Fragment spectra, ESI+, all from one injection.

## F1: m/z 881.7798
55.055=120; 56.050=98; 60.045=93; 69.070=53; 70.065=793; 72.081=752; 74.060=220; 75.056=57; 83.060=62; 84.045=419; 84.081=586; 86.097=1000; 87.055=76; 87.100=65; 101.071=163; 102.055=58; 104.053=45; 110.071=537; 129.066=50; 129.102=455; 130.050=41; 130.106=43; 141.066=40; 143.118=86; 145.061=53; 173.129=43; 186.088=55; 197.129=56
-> Fragments with one fitting formula: 145.061 C5H9N2O3+, 143.118 C7H15N2O+, 129.102 C6H13N2O+, 110.071 C5H8N3+, 102.055 C4H8NO2+, 101.071 C4H9N2O+, 87.055 C3H7N2O+, 86.097 C5H12N+, 84.081 C5H10N+, 84.045 C4H6NO+, 83.060 C4H7N2+, 75.056 C2H7N2O+, 74.060 C3H8NO+, 72.081 C4H10N+, 70.065 C4H8N+, 69.070 C5H9+, 60.045 C2H6NO+, 56.050 C3H6N+, 55.055 C4H7+. Observed at 3.5 min.

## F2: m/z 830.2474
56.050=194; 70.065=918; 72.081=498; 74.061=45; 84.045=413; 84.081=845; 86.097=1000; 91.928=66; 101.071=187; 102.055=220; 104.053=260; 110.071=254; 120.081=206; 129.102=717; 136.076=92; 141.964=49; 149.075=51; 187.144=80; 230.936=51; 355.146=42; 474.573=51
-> Fragments with one fitting formula: 136.076 C8H10NO+, 129.102 C6H13N2O+, 120.081 C8H10N+, 110.071 C5H8N3+, 102.055 C4H8NO2+, 101.071 C4H9N2O+, 86.097 C5H12N+, 84.081 C5H10N+, 84.045 C4H6NO+, 72.081 C4H10N+, 70.065 C4H8N+, 56.050 C3H6N+. Observed at 3.8 min.

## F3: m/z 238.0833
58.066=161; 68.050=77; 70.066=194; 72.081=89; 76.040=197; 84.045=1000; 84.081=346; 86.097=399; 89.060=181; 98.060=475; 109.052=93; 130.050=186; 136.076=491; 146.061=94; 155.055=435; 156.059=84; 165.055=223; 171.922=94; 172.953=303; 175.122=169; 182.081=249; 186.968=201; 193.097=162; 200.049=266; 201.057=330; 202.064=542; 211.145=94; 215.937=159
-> Fragments with one fitting formula: 136.076 C8H10NO+, 130.050 C5H8NO3+, 98.060 C5H8NO+, 89.060 C4H9O2+, 86.097 C5H12N+, 84.081 C5H10N+, 84.045 C4H6NO+, 76.040 C2H6NO2+, 72.081 C4H10N+, 70.066 C4H8N+, 68.050 C4H6N+, 58.066 C3H8N+. Observed at 0.4 min.
